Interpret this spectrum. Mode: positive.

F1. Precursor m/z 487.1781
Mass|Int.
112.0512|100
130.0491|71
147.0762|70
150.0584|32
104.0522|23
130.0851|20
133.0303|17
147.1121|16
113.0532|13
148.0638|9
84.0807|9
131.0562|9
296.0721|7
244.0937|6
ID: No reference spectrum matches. No confident formula. By mass alone: 147.1121 C6H15N2O2+, 84.0807 C5H10N+. It comes off at 0.4 min.

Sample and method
Sample origin: Solanum tuberosum
MS platform: maXis Impact
Sample: strain: Mountain Rose; flesh color: Red; method: C18 reversed-phase, positive polarity, maXis Impact; material: potato tuber; treatment: Microwaved
Study: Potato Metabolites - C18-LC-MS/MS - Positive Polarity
Tags: Potato metabolites
